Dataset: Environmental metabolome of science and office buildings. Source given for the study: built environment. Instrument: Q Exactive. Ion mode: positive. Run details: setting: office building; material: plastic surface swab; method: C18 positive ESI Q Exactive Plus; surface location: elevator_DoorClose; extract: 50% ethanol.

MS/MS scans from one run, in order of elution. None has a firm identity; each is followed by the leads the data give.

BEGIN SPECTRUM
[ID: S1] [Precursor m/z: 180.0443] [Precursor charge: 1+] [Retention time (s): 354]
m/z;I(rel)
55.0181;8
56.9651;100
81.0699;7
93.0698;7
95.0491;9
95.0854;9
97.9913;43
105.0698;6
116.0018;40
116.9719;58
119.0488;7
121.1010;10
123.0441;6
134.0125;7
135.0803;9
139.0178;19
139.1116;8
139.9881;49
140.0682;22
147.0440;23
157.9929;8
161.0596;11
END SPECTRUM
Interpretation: Small ions: 105.0698 C8H9+, 55.0181 C3H3O+. No formula scored well. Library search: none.

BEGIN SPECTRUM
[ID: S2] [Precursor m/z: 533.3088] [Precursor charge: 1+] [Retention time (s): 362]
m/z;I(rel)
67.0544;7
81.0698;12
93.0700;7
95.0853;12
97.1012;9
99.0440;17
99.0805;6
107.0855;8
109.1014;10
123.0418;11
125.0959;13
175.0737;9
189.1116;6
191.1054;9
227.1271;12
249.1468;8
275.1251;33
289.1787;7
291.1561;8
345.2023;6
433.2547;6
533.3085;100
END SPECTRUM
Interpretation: Best ion formula, uncertain: C28H46NaO8+.
Peaks:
- 533.3085 = precursor
- 433.2547 = C23H38NaO6+
- 345.2023 = C19H30NaO4+
- 291.1561 = C15H24NaO4+
- 289.1787 = C18H25O3+
- 275.1251 = C14H20NaO4+
- 249.1468 = C13H22NaO3+
- 227.1271 = C12H19O4+
- 189.1116 = C9H17O4+
- 175.0737 = C9H12NaO2+
- 125.0959 = C8H13O+
- 123.0418 = C5H8NaO2+
- 109.1014 = C8H13+
- 107.0855 = C8H11+
- 99.0805 = C6H11O+
- 99.0440 = C5H7O2+
- 97.1012 = C7H13+
- 95.0853 = C7H11+
- 93.0700 = C7H9+
- 81.0698 = C6H9+
- 67.0544 = C5H7+

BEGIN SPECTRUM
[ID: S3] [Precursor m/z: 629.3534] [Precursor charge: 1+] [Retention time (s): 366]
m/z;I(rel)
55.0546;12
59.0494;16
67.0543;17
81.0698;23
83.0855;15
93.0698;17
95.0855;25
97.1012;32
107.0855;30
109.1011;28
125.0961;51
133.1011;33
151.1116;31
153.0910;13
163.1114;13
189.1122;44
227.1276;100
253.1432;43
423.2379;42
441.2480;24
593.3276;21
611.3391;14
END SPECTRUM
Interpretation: C32H53O12+; most likely C32H52O12 as [M+H]+. No structure assigned.
Peaks:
- 441.2480 = C23H37O8+
- 423.2379 = C23H35O7+
- 253.1432 = C14H21O4+
- 227.1276 = C12H19O4+
- 189.1122 = C9H17O4+
- 163.1114 = C11H15O+
- 153.0910 = C9H13O2+
- 151.1116 = C10H15O+
- 133.1011 = C10H13+
- 125.0961 = C8H13O+
- 109.1011 = C8H13+
- 107.0855 = C8H11+
- 97.1012 = C7H13+
- 95.0855 = C7H11+
- 93.0698 = C7H9+
- 83.0855 = C6H11+
- 81.0698 = C6H9+
- 67.0543 = C5H7+
- 59.0494 = C3H7O+
- 55.0546 = C4H7+
